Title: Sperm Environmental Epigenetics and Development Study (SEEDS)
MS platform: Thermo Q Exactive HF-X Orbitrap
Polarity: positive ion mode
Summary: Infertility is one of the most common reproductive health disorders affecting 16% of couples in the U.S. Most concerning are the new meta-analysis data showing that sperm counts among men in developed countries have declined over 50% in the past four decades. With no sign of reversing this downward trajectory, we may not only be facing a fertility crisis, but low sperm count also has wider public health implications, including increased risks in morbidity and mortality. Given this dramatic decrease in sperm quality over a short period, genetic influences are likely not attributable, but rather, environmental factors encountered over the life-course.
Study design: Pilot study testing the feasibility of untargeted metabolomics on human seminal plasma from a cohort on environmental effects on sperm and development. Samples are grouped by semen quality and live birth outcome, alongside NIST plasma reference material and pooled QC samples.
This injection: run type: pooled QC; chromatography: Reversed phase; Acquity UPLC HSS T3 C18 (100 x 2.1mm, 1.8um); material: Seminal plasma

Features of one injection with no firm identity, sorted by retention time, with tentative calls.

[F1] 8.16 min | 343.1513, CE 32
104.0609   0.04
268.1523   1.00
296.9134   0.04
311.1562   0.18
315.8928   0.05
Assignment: Composition C18H24NaO5+; not identified further. This ion alone may not settle the call. The spectrum may be mixed.

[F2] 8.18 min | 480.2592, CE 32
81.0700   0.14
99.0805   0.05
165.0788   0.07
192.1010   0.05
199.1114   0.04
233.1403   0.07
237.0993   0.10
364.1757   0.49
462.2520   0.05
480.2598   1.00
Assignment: Best ion formula, uncertain: C25H38NO8+. This scan alone may not settle the call.
Assigned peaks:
- 81.0700 C6H9+
- 99.0805 C6H11O+
- 165.0788 C9H11NO2+•
- 199.1114 C14H15O+
- 233.1403 C14H19NO2+•
- 237.0993 C12H15NO4+•
- 364.1757 C19H26NO6+
- 480.2598 C25H38NO8+ precursor

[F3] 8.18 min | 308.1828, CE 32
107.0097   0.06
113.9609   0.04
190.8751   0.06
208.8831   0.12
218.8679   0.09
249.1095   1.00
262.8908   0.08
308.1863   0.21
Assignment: Best ion formula, uncertain: C15H27NNaO4+.
Assigned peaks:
- 107.0097 C4H4NaO2+
- 249.1095 C12H18NaO4+ loss of C3H9N
- 308.1863 C15H27NNaO4+ precursor

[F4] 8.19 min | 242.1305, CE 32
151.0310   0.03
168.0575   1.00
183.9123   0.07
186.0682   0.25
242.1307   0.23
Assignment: Likely threo-Dihydrobupropion, CC(NC(C)(C)C)C(O)c1cccc(Cl)c1 (C13H20ClNO, [M+H]+). Class: Benzene and substituted derivatives. The spectrum may be mixed.
Assigned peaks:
- 168.0575 C9H11ClN+ loss of C4H10O
- 186.0682 C9H13ClNO+ from *NC(C)C(O)c1cccc(Cl)c1
- 242.1307 C13H21ClNO+ precursor
Structure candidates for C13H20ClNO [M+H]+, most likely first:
- threo-Dihydrobupropion, CC(NC(C)(C)C)C(O)c1cccc(Cl)c1 (79%)
- CC(NC(C)(C)C)C(O)c1ccccc1Cl (in silico) (3%)
- other (18%)

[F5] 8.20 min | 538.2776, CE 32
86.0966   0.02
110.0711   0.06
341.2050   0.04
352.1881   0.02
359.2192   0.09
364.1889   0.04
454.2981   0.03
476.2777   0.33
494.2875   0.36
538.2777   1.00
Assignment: Likely formula C29H41NO7 ([M+Na]+, ion C29H41NNaO7+). This ion alone may not settle the call.
Assigned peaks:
- 86.0966 C5H12N+
- 352.1881 C20H27NNaO3+
- 359.2192 C20H32NaO4+
- 364.1889 C21H27NNaO3+
- 476.2777 C28H39NNaO4+ loss of CH2O3
- 494.2875 C28H41NNaO5+ loss of CO2
- 538.2777 C29H41NNaO7+ precursor

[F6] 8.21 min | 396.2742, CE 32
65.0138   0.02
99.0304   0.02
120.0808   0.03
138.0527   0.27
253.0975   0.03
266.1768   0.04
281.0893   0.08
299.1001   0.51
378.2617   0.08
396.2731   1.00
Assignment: Composition C22H38NO5+; not identified further. This scan alone may not settle the call.

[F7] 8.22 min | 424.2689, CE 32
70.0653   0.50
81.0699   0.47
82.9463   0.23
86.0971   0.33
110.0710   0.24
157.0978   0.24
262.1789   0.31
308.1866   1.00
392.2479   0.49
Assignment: Best ion formula, uncertain: C23H38NO6+. This scan alone may not settle the call.
Assigned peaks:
- 70.0653 C4H8N+
- 81.0699 C6H9+
- 86.0971 C5H12N+
- 308.1866 C17H26NO4+

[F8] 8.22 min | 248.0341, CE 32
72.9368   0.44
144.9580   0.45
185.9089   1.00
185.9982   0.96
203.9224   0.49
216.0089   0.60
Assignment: Reads as inorganic or metal-containing ion.

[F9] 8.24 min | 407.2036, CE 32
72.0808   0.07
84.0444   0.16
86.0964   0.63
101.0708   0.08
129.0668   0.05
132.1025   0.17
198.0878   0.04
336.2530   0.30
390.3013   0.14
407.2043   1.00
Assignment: Fragments with one fitting formula: 132.1025 C6H14NO2+, 101.0708 C4H9N2O+, 86.0964 C5H12N+, 84.0444 C4H6NO+, 72.0808 C4H10N+. Commonly read as 84.0444 (glutamate or glutamine fragment), though other structures fit. The spectrum may be mixed.

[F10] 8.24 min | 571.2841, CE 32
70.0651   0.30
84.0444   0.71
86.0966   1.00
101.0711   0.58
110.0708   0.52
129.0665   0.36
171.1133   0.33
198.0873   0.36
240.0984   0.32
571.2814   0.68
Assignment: Fragments with one fitting formula: 171.1133 C8H15N2O2+, 129.0665 C5H9N2O2+, 110.0708 C5H8N3+, 101.0711 C4H9N2O+, 86.0966 C5H12N+, 84.0444 C4H6NO+, 70.0651 C4H8N+. Commonly read as 110.0708 (histidine immonium), 84.0444 (glutamate or glutamine fragment), 70.0651 (proline immonium), though other structures fit. Tentative formulas, best first: C22H43N4O13+ (score 0.24, explains 88%); C23H39N8O9+ (score 0.14, explains 88%).

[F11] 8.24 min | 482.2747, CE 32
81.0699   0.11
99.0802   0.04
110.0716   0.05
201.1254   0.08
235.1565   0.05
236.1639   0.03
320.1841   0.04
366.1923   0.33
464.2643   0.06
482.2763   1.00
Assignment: Neutral losses: H2O to 464.2643. Fragments with one fitting formula: 110.0716 C5H8N3+, 99.0802 C6H11O+, 81.0699 C6H9+.

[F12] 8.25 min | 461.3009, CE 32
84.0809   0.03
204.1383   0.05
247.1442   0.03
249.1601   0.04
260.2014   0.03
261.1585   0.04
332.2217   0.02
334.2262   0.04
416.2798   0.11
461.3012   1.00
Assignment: Best ion formula, uncertain: C26H41N2O5+.
Assigned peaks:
- 84.0809 C5H10N+
- 204.1383 C13H18NO+
- 247.1442 C14H19N2O2+
- 249.1601 C14H21N2O2+
- 260.2014 C17H26NO+
- 332.2217 C20H30NO3+
- 334.2262 C19H30N2O3+•
- 416.2798 C25H38NO4+ loss of CH3NO
- 461.3012 C26H41N2O5+ precursor

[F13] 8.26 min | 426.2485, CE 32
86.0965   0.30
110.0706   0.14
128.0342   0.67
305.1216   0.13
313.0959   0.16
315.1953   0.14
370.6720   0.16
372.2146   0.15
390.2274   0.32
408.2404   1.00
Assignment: Composition C22H36NO7+; not identified further.
Assigned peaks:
- 86.0965 C5H12N+
- 128.0342 C5H6NO3+
- 315.1953 C20H27O3+
- 372.2146 C19H32O7+•
- 390.2274 C22H32NO5+ loss of 2 H2O

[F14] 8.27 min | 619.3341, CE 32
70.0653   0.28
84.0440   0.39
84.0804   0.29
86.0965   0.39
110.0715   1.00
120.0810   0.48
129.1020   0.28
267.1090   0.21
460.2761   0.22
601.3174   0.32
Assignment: Fragments with one fitting formula: 129.1020 C6H13N2O+, 120.0810 C8H10N+, 110.0715 C5H8N3+, 86.0965 C5H12N+, 84.0804 C5H10N+, 84.0440 C4H6NO+, 70.0653 C4H8N+. Commonly read as 120.0810 (phenylalanine immonium), 110.0715 (histidine immonium), 86.0965 (leucine or isoleucine immonium), though other structures fit. Tentative formulas, best first: C31H47N4O9+ (score 0.11, explains 77%).

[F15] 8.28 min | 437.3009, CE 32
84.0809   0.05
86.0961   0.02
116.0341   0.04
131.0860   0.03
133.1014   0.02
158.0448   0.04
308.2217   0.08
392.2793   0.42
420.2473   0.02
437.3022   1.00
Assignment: Best ion formula, uncertain: C24H41N2O5+. This scan alone may not settle the call.
Assigned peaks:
- 84.0809 C5H10N+
- 86.0961 C5H12N+
- 116.0341 C4H6NO3+
- 131.0860 C10H11+
- 133.1014 C10H13+
- 158.0448 C6H8NO4+
- 308.2217 C18H30NO3+
- 392.2793 C23H38NO4+ loss of CH3NO
- 437.3022 C24H41N2O5+ precursor

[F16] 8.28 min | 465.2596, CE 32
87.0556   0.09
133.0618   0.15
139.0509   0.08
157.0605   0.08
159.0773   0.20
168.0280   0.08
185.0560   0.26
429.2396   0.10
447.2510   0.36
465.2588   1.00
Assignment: Best ion formula, uncertain: C24H37N2O7+.
Assigned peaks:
- 87.0556 C3H7N2O+
- 133.0618 C4H9N2O3+
- 139.0509 C6H7N2O2+
- 157.0605 C6H9N2O3+
- 159.0773 C6H11N2O3+
- 185.0560 C7H9N2O4+
- 429.2396 C24H33N2O5+ loss of 2 H2O
- 465.2588 C24H37N2O7+ precursor

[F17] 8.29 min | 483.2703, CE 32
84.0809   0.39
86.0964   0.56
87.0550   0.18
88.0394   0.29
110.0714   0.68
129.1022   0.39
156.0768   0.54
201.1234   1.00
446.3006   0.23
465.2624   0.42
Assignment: Fragments with one fitting formula: 156.0768 C6H10N3O2+, 129.1022 C6H13N2O+, 110.0714 C5H8N3+, 88.0394 C3H6NO2+, 87.0550 C3H7N2O+, 86.0964 C5H12N+, 84.0809 C5H10N+. Commonly read as 110.0714 (histidine immonium), 86.0964 (leucine or isoleucine immonium), 84.0809 (lysine or pipecolate immonium), though other structures fit. The spectrum may be mixed.

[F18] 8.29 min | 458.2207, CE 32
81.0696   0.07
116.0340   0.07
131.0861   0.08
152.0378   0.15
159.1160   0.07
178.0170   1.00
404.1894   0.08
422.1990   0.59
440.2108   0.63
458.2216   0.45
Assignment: Neutral losses: H2O to 440.2108, 2 H2O to 422.1990. Tentative formulas, best first: C22H36NO7S+ (score 0.63, explains 83%). Under C22H36NO7S+: peaks explained: 440.2108 C22H34NO6S+, 422.1990 C22H32NO5S+, 404.1894 C22H30NO4S+, 178.0170 C5H8NO4S+, 159.1160 C12H15+, 152.0378 C4H10NO3S+, 131.0861 C10H11+, 116.0340 C4H6NO3+, 81.0696 C6H9+.

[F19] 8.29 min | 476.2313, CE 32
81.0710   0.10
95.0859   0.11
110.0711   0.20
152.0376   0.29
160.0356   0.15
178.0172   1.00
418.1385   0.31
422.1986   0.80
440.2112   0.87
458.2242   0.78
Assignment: Neutral losses: 2 H2O to 440.2112, 3 H2O to 422.1986. Fragments with one fitting formula: 110.0711 C5H8N3+, 95.0859 C7H11+. Commonly read as 110.0711 (histidine immonium), though other structures fit.

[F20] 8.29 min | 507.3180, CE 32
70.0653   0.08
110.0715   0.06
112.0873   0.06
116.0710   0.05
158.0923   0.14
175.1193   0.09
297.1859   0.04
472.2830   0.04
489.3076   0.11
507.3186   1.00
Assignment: Likely formula C26H42N4O6 ([M+H]+, ion C26H43N4O6+).
Assigned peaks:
- 70.0653 C4H8N+
- 110.0715 C5H8N3+
- 112.0873 C5H10N3+
- 116.0710 C5H10NO2+
- 158.0923 C6H12N3O2+
- 175.1193 C6H15N4O2+
- 297.1859 C20H25O2+
- 489.3076 C26H41N4O5+ loss of H2O
- 507.3186 C26H43N4O6+ precursor

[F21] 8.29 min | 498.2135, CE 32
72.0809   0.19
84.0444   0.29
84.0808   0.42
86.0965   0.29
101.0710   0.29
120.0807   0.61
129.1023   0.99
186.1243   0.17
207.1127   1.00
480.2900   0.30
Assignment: Fragments with one fitting formula: 129.1023 C6H13N2O+, 120.0807 C8H10N+, 101.0710 C4H9N2O+, 86.0965 C5H12N+, 84.0808 C5H10N+, 84.0444 C4H6NO+, 72.0809 C4H10N+. Commonly read as 120.0807 (phenylalanine immonium), 86.0965 (leucine or isoleucine immonium), 84.0808 (lysine or pipecolate immonium), though other structures fit. The spectrum may be mixed.

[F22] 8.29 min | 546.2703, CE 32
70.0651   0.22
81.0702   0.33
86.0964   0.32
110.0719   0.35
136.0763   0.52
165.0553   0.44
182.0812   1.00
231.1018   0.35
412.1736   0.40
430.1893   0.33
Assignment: Fragments with one fitting formula: 136.0763 C8H10NO+, 86.0964 C5H12N+, 81.0702 C6H9+, 70.0651 C4H8N+. Commonly read as 136.0763 (tyrosine immonium), 86.0964 (leucine or isoleucine immonium), 70.0651 (proline immonium), though other structures fit.

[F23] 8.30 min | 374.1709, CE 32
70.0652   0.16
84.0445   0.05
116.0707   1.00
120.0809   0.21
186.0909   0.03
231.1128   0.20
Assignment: [M+H]+ of C19H23N3O5; a weak lead is O=C1CCC(C(=O)NC(Cc2ccccc2)C(=O)N2CCCC2C(=O)O)N1 or something close to it.
Assigned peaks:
- 70.0652 C4H8N+
- 84.0445 C4H6NO+
- 116.0707 C5H10NO2+
- 120.0809 C8H10N+
- 231.1128 C13H15N2O2+
Structure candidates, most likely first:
- O=C1CCC(C(=O)NC(Cc2ccccc2)C(=O)N2CCCC2C(=O)O)N1 as [M+H]+ (62%)
- Glu-Phe-Pro, NC(CCC(=O)O)C(=O)NC(Cc1ccccc1)C(=O)N1CCCC1C(=O)O as [M+H-H2O]+ (8%)
- other (30%)

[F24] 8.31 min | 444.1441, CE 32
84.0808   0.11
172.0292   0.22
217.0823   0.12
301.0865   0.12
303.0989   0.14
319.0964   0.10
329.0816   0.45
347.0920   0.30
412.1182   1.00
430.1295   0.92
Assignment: Neutral losses: CH4O to 412.1182. Fragments with one fitting formula: 84.0808 C5H10N+.

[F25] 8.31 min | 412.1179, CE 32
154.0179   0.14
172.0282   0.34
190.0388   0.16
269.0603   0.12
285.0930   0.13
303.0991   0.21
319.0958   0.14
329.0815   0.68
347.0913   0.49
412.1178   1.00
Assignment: Reads as metal adduct ion.

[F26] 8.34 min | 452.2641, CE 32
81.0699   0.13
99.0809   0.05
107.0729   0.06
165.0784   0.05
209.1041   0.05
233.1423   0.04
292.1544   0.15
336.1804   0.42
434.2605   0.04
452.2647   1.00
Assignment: Best ion formula, uncertain: C24H38NO7+.
Assigned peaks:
- 81.0699 C6H9+
- 99.0809 C6H11O+
- 107.0729 C7H9N+•
- 165.0784 C9H11NO2+•
- 209.1041 C11H15NO3+•
- 292.1544 C16H22NO4+
- 336.1804 C18H26NO5+
- 452.2647 C24H38NO7+ precursor

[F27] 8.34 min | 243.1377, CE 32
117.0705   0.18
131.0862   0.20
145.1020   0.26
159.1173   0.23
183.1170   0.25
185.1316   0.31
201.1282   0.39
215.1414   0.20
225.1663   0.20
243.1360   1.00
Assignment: Neutral losses: C2H2O to 201.1282, C2H4O2 to 183.1170. Fragments with one fitting formula: 159.1173 C12H15+, 131.0862 C10H11+, 117.0705 C9H9+.

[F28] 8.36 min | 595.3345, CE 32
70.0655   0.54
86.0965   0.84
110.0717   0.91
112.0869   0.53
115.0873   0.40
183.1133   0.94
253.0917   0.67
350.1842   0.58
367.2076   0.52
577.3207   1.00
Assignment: Fragments with one fitting formula: 112.0869 C5H10N3+, 110.0717 C5H8N3+, 86.0965 C5H12N+, 70.0655 C4H8N+. Commonly read as 110.0717 (histidine immonium), 86.0965 (leucine or isoleucine immonium), 70.0655 (proline immonium), though other structures fit. The spectrum may be mixed.

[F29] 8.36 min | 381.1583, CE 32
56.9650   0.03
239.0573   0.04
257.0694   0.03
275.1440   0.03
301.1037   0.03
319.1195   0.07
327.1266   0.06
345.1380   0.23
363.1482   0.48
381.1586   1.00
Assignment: Neutral losses: H2O to 363.1482, 2 H2O to 345.1380, 3 H2O to 327.1266.

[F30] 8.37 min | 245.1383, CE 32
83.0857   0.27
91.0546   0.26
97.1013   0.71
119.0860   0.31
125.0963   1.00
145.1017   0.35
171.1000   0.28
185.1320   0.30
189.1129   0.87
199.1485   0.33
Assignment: Neutral losses: C6H10O5 to 83.0857. Tentative formulas, best first: C12H21O5+ (score 0.85, explains 69%). The first would be C12H20O5 as [M+H]+. Under C12H21O5+: fragments: 189.1129 C9H17O4+, 145.1017 C11H13+, 125.0963 C8H13O+, 119.0860 C9H11+, 97.1013 C7H13+, 91.0546 C7H7+, 83.0857 C6H11+. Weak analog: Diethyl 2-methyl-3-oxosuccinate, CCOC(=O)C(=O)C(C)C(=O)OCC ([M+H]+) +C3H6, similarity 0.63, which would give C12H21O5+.
